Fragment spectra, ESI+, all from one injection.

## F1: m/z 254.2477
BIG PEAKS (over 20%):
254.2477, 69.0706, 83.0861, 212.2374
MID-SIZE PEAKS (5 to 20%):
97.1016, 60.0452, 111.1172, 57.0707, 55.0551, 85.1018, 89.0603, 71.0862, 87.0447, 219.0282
Ion C16H32NO+, likely [M+H]+ of C16H31NO; structure open. Observed at 7.1 min.
Peak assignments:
  55.0551 C4H7+
  57.0707 C4H9+
  60.0452 C2H6NO+
  69.0706 C5H9+
  71.0862 C5H11+
  83.0861 C6H11+
  85.1018 C6H13+
  97.1016 C7H13+
  111.1172 C8H15+
  212.2374 C14H30N+
  254.2477 C16H32NO+ precursor

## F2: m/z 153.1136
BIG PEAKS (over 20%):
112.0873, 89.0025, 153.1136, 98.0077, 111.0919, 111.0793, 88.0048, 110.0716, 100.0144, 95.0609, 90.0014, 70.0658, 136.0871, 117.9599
Tentative composition C7H13N4+. Observed at 7.2 min.
Peak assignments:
  70.0658 C4H8N+
  95.0609 C5H7N2+
  110.0716 C5H8N3+
  111.0919 C6H11N2+
  112.0873 C5H10N3+
  136.0871 C7H10N3+
  153.1136 C7H13N4+ precursor

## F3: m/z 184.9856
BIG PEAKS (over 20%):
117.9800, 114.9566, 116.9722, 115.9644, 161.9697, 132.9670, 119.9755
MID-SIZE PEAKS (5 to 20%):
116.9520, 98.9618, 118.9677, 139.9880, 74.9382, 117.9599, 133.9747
Reads as inorganic or metal-containing ion. A better scan would help confirm this. Observed at 7.2 min.

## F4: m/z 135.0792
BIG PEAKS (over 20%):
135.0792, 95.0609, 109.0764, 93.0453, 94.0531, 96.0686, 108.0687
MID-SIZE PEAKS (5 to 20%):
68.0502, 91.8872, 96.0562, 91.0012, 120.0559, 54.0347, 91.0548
Mass differences fit HCN to 108.0687. Observed at 7.2 min.

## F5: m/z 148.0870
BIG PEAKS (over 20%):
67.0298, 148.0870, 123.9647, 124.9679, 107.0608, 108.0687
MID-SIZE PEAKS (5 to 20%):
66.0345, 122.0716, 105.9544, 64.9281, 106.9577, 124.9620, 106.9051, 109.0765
Tentative composition C8H10N3+. Observed at 7.2 min.
Chance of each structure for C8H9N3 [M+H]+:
  5,7-dimethylimidazo[1,2-a]pyrimidine, Cc1cc(C)n2ccnc2n1 11%
  something else 89%
Peak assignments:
  66.0345 C4H4N+
  67.0298 C3H3N2+
  107.0608 C6H7N2+
  108.0687 C6H8N2+•
  109.0765 C6H9N2+
  122.0716 C6H8N3+
  148.0870 C8H10N3+ precursor

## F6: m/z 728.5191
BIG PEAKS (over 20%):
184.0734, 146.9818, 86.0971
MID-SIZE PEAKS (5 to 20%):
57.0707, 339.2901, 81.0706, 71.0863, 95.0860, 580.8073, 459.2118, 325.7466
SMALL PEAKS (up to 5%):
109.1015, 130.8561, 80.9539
Tentative composition C38H76NNaO8P+. Observed at 7.3 min.
Peak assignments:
  57.0707 C4H9+
  71.0863 C5H11+
  81.0706 C6H9+
  86.0971 C5H12N+
  95.0860 C7H11+
  109.1015 C8H13+
  146.9818 C2H5NaO4P+
  339.2901 C21H39O3+
  459.2118 C20H37NaO8P+

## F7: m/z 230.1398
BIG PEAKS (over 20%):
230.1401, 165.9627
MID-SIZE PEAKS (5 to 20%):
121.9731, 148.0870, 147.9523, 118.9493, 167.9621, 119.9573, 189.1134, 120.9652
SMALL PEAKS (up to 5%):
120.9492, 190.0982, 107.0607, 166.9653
Tentative composition C12H16N5+. A better scan would help confirm this. Observed at 7.3 min.

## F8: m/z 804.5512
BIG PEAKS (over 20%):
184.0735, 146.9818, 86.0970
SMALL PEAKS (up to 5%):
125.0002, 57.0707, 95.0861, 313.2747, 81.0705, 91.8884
Tentative composition C44H80NNaO8P+. Observed at 7.3 min.
Peak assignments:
  86.0970 C5H12N+
  146.9818 C2H5NaO4P+

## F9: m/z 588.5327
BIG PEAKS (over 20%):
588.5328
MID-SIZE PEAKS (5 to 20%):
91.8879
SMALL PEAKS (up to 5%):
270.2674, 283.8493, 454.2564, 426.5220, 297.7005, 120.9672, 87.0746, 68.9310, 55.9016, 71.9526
Ion formula C36H71NNaO3+; adduct and structure open. This ion alone may not settle the call. Observed at 7.3 min.

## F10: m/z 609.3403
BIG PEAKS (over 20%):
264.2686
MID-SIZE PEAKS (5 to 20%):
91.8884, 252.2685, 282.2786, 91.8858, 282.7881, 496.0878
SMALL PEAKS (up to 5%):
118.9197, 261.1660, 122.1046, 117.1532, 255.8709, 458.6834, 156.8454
Ion formula C34H50NaO8+; adduct and structure open. This ion alone may not settle the call. Some main peaks are unassigned, so the spectrum may be mixed. Observed at 7.3 min.

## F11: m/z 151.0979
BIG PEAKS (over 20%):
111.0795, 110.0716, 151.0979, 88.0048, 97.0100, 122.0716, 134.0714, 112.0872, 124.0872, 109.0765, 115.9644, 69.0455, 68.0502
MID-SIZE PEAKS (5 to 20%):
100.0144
Ion formula C7H11N4+; adduct and structure open. A better scan would help confirm this. Observed at 7.3 min.
Peak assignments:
  68.0502 C4H6N+
  69.0455 C3H5N2+
  109.0765 C6H9N2+
  110.0716 C5H8N3+
  112.0872 C5H10N3+
  122.0716 C6H8N3+
  124.0872 C6H10N3+
  134.0714 C7H8N3+
  151.0979 C7H11N4+ precursor

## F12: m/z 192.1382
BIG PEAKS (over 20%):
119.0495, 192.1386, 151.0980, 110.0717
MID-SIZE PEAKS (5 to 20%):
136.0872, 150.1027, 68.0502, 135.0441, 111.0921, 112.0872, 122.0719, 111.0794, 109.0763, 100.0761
Ion C12H18NO+, likely [M+H]+ of C12H17NO; structure open. Observed at 7.4 min.

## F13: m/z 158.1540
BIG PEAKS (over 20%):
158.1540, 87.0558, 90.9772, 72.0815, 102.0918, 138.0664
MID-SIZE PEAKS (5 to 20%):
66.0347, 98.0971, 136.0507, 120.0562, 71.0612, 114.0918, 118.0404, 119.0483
Ion C9H20NO+, likely [M+H]+ of C9H19NO; structure open. Observed at 7.4 min.

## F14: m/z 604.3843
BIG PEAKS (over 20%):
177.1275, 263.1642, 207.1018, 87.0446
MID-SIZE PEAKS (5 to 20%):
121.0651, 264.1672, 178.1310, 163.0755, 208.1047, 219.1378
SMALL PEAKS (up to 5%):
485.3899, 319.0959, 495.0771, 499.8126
Likely Cc1cc(CCC(=O)OCCOCCOCCOC(=O)CCc2cc(C)c(O)c(C(C)(C)C)c2)cc(C(C)(C)C)c1O (C34H50O8, [M+NH4]+). Observed at 7.4 min.
Chance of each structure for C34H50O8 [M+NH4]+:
  Cc1cc(CCC(=O)OCCOCCOCCOC(=O)CCc2cc(C)c(O)c(C(C)(C)C)c2)cc(C(C)(C)C)c1O 85%
  something else 15%
Peak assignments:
  87.0446 C4H7O2+
  121.0651 C8H9O+
  163.0755 C10H11O2+
  177.1275 C12H17O+ (piece *Cc1cc(C)c(O)c(C(C)(C)C)c1)
  207.1018 C12H15O3+
  219.1378 C14H19O2+ (piece *C(=O)CCc1cc(C)c(O)c(C(C)(C)C)c1)
  263.1642 C16H23O3+ (piece *CCOC(=O)CCc1cc(C)c(O)c(C(C)(C)C)c1)

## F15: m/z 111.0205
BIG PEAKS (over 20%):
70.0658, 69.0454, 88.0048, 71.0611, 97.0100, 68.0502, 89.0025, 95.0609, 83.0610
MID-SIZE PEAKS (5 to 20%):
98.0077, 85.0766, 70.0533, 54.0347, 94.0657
Not annotated. Observed at 7.4 min.

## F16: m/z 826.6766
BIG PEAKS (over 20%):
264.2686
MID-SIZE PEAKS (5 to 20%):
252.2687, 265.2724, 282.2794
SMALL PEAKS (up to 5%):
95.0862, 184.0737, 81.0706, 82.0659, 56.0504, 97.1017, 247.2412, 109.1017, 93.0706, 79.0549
Likely the lipid HexCer 42:2;O3 (C48H91NO9, [M+H]+). Observed at 7.4 min.
Peak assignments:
  95.0862 C7H11+
  252.2687 C17H34N+
  264.2686 C18H34N+
  282.2794 C18H36NO+

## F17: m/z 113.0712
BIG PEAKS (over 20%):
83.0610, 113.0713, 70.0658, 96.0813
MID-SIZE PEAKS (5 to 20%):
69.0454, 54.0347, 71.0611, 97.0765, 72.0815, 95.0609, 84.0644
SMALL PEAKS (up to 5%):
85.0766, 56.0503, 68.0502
Ion C5H9N2O+, likely [M+H]+ of C5H8N2O; structure open. Observed at 7.4 min.
Peak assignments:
  54.0347 C3H4N+
  69.0454 C3H5N2+
  70.0658 C4H8N+
  71.0611 C3H7N2+
  83.0610 C4H7N2+
  85.0766 C4H9N2+
  95.0609 C5H7N2+
  113.0713 C5H9N2O+ precursor

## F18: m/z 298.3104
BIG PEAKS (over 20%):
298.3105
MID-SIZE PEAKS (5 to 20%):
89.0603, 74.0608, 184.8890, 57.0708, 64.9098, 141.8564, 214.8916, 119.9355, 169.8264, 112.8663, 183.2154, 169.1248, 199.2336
Ion C19H40NO+, likely [M+H]+ of C19H39NO; structure open. Observed at 7.4 min.

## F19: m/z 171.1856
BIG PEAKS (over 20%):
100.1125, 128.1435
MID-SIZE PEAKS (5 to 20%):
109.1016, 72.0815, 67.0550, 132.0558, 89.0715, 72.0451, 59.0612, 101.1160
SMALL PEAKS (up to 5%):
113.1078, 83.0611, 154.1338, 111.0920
Ion C10H23N2+, likely [M+H]+ of C10H22N2; structure open. Observed at 7.5 min.
Peak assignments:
  59.0612 C2H7N2+
  67.0550 C5H7+
  72.0815 C4H10N+
  100.1125 C6H14N+
  113.1078 C6H13N2+
  128.1435 C8H18N+

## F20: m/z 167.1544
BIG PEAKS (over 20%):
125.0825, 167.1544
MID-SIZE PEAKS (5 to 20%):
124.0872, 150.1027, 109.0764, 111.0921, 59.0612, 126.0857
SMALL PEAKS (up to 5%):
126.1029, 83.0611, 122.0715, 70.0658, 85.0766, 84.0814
Tentative composition C10H19N2+. This spectrum alone may not be enough to confirm it. Some main peaks are unassigned, so the spectrum may be mixed. Observed at 7.5 min.

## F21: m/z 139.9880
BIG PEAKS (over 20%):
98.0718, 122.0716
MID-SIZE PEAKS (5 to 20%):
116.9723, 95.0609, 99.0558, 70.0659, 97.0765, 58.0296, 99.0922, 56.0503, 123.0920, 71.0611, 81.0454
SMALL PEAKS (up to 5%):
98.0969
Reads as inorganic or metal-containing ion. A better scan would help confirm this. Observed at 7.5 min.

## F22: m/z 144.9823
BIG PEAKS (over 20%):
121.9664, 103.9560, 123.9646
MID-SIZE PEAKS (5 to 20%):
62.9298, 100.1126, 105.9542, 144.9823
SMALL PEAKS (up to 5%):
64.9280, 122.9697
Reads as inorganic or metal-containing ion. Observed at 7.5 min.

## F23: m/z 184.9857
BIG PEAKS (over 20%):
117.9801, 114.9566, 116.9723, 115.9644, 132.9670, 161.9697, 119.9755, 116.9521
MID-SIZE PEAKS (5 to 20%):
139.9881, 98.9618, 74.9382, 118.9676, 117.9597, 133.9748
Reads as inorganic or metal-containing ion. A better scan would help confirm this. Observed at 7.5 min.

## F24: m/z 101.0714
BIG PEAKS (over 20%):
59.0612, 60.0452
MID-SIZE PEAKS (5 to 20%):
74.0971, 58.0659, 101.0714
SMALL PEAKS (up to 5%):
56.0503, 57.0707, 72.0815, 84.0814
Ion C4H9N2O+, likely [M+H]+ of C4H8N2O; structure open. Observed at 7.6 min.
Peak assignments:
  56.0503 C3H6N+
  58.0659 C3H8N+
  59.0612 C2H7N2+
  60.0452 C2H6NO+
  101.0714 C4H9N2O+ precursor

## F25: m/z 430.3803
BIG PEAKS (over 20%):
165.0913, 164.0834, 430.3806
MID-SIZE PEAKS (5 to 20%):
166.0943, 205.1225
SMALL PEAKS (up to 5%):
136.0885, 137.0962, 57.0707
Candidate ion formulas, none certain: C25H53NO2P+, score 0.11. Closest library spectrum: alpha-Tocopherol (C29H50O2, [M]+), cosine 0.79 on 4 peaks; too weak to name it. Observed at 7.6 min.

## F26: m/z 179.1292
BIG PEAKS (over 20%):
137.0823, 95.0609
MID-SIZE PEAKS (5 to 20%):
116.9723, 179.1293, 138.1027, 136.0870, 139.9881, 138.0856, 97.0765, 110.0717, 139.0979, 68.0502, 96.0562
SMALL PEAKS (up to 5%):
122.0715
Ion C9H15N4+, likely [M+H]+ of C9H14N4; structure open. Observed at 7.6 min.
Peak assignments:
  68.0502 C4H6N+
  95.0609 C5H7N2+
  96.0562 C4H6N3+
  97.0765 C5H9N2+
  110.0717 C5H8N3+
  122.0715 C6H8N3+
  136.0870 C7H10N3+
  137.0823 C6H9N4+
  138.1027 C7H12N3+
  139.0979 C6H11N4+
  179.1293 C9H15N4+ precursor

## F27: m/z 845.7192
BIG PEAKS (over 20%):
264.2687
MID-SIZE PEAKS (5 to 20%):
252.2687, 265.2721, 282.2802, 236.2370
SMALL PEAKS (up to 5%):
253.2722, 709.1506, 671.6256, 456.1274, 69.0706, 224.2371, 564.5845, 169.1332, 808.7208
Tentative composition C48H97N2O9+. Observed at 7.6 min.
Peak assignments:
  252.2687 C17H34N+
  264.2687 C18H34N+
  282.2802 C18H36NO+

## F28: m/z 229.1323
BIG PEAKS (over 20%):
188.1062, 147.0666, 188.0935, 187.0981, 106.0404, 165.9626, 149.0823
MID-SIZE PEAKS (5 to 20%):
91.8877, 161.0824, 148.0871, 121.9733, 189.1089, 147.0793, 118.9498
Unknown. Observed at 7.6 min.

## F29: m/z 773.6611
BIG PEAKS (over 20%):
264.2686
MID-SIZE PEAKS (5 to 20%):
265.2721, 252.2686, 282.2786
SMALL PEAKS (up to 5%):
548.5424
Tentatively the lipid HexCer 38:1;O2 (C44H85NO8, [M+NH4]+). Observed at 7.7 min.
Peak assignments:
  252.2686 C17H34N+
  264.2686 C18H34N+

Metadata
Mass spectrometer: Q Exactive
Study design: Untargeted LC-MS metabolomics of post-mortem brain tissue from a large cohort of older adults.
Run details: run type: blank
Data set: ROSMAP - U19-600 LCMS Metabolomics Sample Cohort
